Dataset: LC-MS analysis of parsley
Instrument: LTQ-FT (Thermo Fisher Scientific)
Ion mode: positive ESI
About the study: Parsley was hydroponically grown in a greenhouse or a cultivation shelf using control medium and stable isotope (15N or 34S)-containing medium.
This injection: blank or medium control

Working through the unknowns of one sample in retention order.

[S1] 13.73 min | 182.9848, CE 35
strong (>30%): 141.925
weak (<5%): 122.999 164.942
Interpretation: Likely inorganic or metal-containing ion.

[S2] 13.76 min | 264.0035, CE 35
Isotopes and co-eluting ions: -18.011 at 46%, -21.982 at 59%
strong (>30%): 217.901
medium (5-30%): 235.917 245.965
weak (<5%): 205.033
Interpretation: Tentative composition C4H12NO8P2+. Some main peaks are unassigned, so the spectrum may be mixed.

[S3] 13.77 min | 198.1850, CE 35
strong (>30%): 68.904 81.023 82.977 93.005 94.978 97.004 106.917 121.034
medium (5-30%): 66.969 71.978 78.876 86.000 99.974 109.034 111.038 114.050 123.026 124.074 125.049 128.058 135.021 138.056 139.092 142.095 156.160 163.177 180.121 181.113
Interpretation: Tentative composition C12H24NO+. Some main peaks are unassigned, so the spectrum may be mixed.

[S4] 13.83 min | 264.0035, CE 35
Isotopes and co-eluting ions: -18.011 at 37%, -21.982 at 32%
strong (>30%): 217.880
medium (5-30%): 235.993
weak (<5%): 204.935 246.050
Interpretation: Tentative composition C4H12NO8P2+. Some main peaks are unassigned, so the spectrum may be mixed.

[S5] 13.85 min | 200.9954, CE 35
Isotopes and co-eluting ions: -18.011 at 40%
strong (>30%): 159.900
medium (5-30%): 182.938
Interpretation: Likely inorganic or metal-containing ion.

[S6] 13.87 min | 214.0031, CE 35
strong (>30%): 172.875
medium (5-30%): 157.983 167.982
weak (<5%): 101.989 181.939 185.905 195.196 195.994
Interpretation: Likely inorganic or metal-containing ion.

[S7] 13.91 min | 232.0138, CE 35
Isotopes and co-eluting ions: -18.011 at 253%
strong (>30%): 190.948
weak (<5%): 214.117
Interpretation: Likely inorganic or metal-containing ion.

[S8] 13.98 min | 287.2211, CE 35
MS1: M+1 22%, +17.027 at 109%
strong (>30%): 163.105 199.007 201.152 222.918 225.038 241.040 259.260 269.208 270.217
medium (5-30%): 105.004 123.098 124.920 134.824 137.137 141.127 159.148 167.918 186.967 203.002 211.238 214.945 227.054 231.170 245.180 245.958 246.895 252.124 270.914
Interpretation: Tentative composition C16H31O4+. Some main peaks are unassigned, so the spectrum may be mixed.

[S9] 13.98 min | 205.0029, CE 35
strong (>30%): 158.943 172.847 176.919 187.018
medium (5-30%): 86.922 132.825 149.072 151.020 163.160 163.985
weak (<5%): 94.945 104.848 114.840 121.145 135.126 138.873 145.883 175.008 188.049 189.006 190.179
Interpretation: Likely inorganic or metal-containing ion.

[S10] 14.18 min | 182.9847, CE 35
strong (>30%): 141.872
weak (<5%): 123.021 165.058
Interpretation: Likely inorganic or metal-containing ion.

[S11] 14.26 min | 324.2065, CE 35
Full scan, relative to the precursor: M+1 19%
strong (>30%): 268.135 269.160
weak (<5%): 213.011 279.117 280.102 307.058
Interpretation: Tentative composition C20H26N3O+. Some main peaks are unassigned, so the spectrum may be mixed.

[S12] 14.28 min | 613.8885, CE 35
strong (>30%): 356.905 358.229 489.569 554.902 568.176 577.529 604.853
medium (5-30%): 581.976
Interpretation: Likely inorganic or metal-containing ion. The spectrum may be mixed.

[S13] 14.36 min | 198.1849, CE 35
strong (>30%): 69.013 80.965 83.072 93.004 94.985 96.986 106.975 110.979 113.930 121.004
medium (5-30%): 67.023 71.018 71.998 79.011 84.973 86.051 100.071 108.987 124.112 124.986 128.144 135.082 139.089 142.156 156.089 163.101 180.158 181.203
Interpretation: Formula: undetermined. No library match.

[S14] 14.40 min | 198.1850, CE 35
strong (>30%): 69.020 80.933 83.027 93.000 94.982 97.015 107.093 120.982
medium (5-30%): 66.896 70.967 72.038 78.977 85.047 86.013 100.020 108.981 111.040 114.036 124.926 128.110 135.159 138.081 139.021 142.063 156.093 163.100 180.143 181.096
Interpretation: Tentative composition C12H24NO+. Some main peaks are unassigned, so the spectrum may be mixed.

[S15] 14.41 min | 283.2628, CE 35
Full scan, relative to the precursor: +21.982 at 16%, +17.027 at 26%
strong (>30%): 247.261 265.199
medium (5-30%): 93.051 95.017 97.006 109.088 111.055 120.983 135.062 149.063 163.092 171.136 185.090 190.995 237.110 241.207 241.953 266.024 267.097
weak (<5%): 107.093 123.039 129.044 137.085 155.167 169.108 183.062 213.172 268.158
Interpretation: Tentative composition C18H35O2+. Some main peaks are unassigned, so the spectrum may be mixed.

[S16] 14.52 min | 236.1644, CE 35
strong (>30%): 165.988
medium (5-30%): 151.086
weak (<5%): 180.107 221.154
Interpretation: Tentative composition C14H22NO2+. This scan alone may not settle the call. Some main peaks are unassigned, so the spectrum may be mixed.

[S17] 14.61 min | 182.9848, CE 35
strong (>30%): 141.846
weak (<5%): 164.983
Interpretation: Likely inorganic or metal-containing ion.

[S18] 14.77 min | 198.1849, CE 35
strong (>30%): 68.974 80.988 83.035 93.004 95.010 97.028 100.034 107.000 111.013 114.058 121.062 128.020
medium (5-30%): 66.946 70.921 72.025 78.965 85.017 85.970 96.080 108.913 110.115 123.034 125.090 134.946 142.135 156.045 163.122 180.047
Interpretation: Tentative composition C12H24NO+. Some main peaks are unassigned, so the spectrum may be mixed.

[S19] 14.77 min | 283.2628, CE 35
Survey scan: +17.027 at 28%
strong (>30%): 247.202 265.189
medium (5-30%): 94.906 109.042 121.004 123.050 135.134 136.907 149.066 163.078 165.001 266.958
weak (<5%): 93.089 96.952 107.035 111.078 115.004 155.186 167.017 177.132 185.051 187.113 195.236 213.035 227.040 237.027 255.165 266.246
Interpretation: Tentative composition C18H35O2+. This ion alone may not settle the call. Some main peaks are unassigned, so the spectrum may be mixed.
